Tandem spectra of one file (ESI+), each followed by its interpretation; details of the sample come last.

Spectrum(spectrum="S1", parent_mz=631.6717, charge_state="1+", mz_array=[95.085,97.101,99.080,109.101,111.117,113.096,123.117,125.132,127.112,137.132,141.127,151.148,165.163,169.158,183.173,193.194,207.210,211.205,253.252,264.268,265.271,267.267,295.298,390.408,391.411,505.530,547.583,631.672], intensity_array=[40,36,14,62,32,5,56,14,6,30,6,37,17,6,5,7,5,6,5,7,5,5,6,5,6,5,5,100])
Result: Tentative composition C44H87O+. Confidence 0.59. It comes off at 70.1 min.
Peak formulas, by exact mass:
  95.085: C7H11+
  97.101: C7H13+
  99.080: C6H11O+
  109.101: C8H13+
  111.117: C8H15+
  113.096: C7H13O+
  123.117: C9H15+
  125.132: C9H17+
  127.112: C8H15O+
  137.132: C10H17+
  141.127: C9H17O+
  151.148: C11H19+
  165.163: C12H21+
  169.158: C11H21O+
  183.173: C12H23O+
  193.194: C14H25+
  207.210: C15H27+
  211.205: C14H27O+
  253.252: C17H33O+
  267.267: C18H35O+
  295.298: C20H39O+
  505.530: C35H69O+
  547.583: C38H75O+
  631.672: precursor

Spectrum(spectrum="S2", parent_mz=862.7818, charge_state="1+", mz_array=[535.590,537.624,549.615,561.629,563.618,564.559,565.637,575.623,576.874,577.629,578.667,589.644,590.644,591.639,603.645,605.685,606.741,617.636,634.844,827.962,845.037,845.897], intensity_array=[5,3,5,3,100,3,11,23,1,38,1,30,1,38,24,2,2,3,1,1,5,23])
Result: Tentative composition C54H104NO6+. A better scan would help confirm this. It comes off at 70.7 min.

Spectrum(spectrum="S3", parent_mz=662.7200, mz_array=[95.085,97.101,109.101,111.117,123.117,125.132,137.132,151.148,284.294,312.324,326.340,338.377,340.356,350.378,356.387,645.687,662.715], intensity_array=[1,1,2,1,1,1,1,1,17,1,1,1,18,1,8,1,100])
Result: Tentative composition C45H92NO+. Confidence 0.67. It comes off at 70.6 min.
Peak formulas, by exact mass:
  95.085: C7H11+
  97.101: C7H13+
  109.101: C8H13+
  111.117: C8H15+
  123.117: C9H15+
  151.148: C11H19+
  284.294: C18H38NO+
  312.324: C20H42NO+
  340.356: C22H46NO+
  350.378: C24H48N+
  356.387: C23H50NO+
  662.715: precursor
Possible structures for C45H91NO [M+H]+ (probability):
  17% CCCCCCCCCCCCCCCCCCCCCCCNC(=O)CCCCCCCCCCCCCCCCCCCCC (in silico)
  83% not listed

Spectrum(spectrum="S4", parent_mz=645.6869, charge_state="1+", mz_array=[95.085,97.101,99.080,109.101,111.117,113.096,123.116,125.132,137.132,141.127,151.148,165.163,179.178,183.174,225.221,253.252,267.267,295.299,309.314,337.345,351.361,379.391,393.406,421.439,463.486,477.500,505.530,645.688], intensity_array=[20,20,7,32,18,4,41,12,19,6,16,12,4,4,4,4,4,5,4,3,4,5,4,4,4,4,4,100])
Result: By mass alone: 151.148 C11H19+, 137.132 C10H17+, 125.132 C9H17+, 123.116 C9H15+, 111.117 C8H15+, 109.101 C8H13+, 97.101 C7H13+, 95.085 C7H11+. Formula candidates: C45H89O+ 0.32. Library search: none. It comes off at 70.3 min.

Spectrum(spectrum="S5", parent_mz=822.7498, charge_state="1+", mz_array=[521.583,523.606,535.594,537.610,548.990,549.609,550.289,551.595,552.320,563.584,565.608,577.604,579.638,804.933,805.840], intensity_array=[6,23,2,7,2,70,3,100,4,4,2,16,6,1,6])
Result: Tentative composition C51H100NO6+. A better scan would help confirm this. It comes off at 70.7 min.

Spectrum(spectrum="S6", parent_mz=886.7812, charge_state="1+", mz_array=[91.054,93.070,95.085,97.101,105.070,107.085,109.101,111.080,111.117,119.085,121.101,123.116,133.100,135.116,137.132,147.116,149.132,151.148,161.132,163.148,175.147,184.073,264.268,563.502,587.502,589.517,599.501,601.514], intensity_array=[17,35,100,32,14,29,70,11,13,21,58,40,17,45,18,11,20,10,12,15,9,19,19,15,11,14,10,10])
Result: Tentative composition C56H104NO6+. It comes off at 70.5 min.
Peak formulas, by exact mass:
  91.054: C7H7+
  93.070: C7H9+
  95.085: C7H11+
  97.101: C7H13+
  105.070: C8H9+
  107.085: C8H11+
  109.101: C8H13+
  111.080: C7H11O+
  111.117: C8H15+
  119.085: C9H11+
  121.101: C9H13+
  123.116: C9H15+
  133.100: C10H13+
  135.116: C10H15+
  137.132: C10H17+
  147.116: C11H15+
  149.132: C11H17+
  151.148: C11H19+
  161.132: C12H17+
  163.148: C12H19+
  175.147: C13H19+
  264.268: C18H34N+
  563.502: C36H67O4+
  587.502: C38H67O4+
  589.517: C38H69O4+
  599.501: C39H67O4+
  601.514: C39H69O4+

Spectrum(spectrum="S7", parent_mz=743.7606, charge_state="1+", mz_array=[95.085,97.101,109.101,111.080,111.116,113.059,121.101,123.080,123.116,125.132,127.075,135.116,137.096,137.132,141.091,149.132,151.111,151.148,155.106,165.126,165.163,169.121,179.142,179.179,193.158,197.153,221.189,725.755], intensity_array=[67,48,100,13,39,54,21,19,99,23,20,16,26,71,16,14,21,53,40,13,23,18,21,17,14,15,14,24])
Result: Formula candidates: C51H99O2+ 0.72. If right, neutral C51H98O2, [M+H]+. Under C51H99O2+: fragment formulas: 725.755 C51H97O+, 221.189 C15H25O+, 197.153 C12H21O2+, 193.158 C13H21O+, 179.179 C13H23+, 179.142 C12H19O+, 169.121 C10H17O2+, 165.163 C12H21+, 165.126 C11H17O+, 155.106 C9H15O2+, 151.148 C11H19+, 151.111 C10H15O+, 149.132 C11H17+, 141.091 C8H13O2+, 137.132 C10H17+, 137.096 C9H13O+, 135.116 C10H15+, 127.075 C7H11O2+, 125.132 C9H17+, 123.116 C9H15+, 123.080 C8H11O+, 121.101 C9H13+, 113.059 C6H9O2+, 111.116 C8H15+, 111.080 C7H11O+, 109.101 C8H13+, 97.101 C7H13+, 95.085 C7H11+. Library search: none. It comes off at 70.2 min.

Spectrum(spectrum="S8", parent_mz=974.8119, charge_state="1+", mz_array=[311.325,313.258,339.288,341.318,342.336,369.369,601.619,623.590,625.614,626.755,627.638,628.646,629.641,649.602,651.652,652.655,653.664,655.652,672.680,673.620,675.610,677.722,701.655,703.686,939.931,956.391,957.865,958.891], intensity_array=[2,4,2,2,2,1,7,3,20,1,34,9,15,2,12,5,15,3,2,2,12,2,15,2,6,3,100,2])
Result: Tentative composition C63H108NO6+. Confidence 0.81. It comes off at 70.1 min.
Peak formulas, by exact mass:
  625.614: C40H81O4+
  627.638: C44H83O+
  675.610: C47H79O2+
  701.655: C50H85O+

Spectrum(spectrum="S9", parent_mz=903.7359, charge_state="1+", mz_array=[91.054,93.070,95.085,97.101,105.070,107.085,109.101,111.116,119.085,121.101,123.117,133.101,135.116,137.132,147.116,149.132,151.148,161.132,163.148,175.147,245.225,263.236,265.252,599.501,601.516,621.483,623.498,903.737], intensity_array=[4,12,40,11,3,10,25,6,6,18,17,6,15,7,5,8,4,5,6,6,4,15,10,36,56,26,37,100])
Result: Ion C57H100NaO6+, likely [M+Na]+ of C57H100O6; structure open. Confidence 0.92. It comes off at 70.0 min.
Peak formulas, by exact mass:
  91.054: C7H7+
  93.070: C7H9+
  95.085: C7H11+
  97.101: C7H13+
  105.070: C8H9+
  107.085: C8H11+
  109.101: C8H13+
  111.116: C8H15+
  119.085: C9H11+
  121.101: C9H13+
  123.117: C9H15+
  133.101: C10H13+
  135.116: C10H15+
  137.132: C10H17+
  147.116: C11H15+
  149.132: C11H17+
  151.148: C11H19+
  161.132: C12H17+
  163.148: C12H19+
  175.147: C13H19+
  903.737: precursor

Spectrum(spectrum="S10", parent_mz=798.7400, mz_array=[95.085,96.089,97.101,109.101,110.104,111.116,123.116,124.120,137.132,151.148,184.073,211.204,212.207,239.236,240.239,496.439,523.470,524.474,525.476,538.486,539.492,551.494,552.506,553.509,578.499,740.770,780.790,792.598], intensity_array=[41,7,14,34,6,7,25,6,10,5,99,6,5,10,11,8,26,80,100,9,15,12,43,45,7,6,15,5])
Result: By mass alone: 151.148 C11H19+, 123.116 C9H15+, 111.116 C8H15+, 109.101 C8H13+, 97.101 C7H13+, 95.085 C7H11+. Formula: undetermined. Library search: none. It comes off at 70.4 min.

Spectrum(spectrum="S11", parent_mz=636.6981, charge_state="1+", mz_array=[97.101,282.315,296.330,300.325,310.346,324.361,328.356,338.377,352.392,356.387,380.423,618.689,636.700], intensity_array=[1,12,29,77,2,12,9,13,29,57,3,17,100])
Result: Tentative composition C43H90NO+. Confidence 0.66. It comes off at 70.7 min.
Peak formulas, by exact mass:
  282.315: C19H40N+
  296.330: C20H42N+
  300.325: C19H42NO+
  324.361: C22H46N+
  328.356: C21H46NO+
  338.377: C23H48N+
  352.392: C24H50N+
  356.387: C23H50NO+
  618.689: C43H88N+
  636.700: precursor

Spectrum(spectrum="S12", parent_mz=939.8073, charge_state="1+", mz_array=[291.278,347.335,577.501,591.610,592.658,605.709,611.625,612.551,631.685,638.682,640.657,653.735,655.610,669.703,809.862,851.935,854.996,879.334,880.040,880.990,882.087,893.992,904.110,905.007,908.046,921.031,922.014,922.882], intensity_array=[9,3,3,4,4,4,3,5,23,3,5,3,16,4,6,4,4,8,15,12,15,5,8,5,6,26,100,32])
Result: Tentative composition C59H107N2O6+. This ion alone may not settle the call. It comes off at 70.0 min.

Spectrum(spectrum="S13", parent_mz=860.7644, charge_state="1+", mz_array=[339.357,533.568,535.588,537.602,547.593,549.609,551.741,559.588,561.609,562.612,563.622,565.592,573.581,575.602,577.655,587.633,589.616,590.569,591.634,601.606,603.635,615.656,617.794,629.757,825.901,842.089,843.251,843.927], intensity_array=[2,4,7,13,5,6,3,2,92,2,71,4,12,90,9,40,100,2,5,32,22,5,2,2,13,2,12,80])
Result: The ion is C54H102NO6+. A better scan would help confirm this. It comes off at 70.2 min.

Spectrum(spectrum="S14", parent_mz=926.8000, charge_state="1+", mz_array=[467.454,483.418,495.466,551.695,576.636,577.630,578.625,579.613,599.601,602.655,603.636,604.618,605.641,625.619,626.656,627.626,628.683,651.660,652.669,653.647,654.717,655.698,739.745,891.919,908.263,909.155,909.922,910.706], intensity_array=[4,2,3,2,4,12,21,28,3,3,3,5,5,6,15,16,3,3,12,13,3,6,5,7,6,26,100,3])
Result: Tentative composition C59H106NO6+. What was isolated is the M+2 isotope of that ion. It comes off at 70.3 min.

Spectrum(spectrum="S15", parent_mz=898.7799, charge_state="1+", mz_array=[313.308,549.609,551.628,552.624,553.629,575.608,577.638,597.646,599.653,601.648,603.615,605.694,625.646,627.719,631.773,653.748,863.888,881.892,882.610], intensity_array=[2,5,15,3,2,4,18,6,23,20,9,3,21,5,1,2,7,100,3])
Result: Tentative composition C57H104NO6+. A better scan would help confirm this. Much of the strong signal is not assigned to this ion. It comes off at 70.2 min.

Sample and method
Organism: Homo sapiens
Instrument: LTQ Orbitrap Velos
Preparation in this study: MPLEx chloroform/methanol extraction of cells, lipid (organic) phase dried; LC-MS/MS lipidomics in positive mode on a C18 HSS T3 column, LTQ Orbitrap Velos.
Material: primary lung fibroblasts
Treatment: icMERS-CoV infection
Time: 0 h
Method: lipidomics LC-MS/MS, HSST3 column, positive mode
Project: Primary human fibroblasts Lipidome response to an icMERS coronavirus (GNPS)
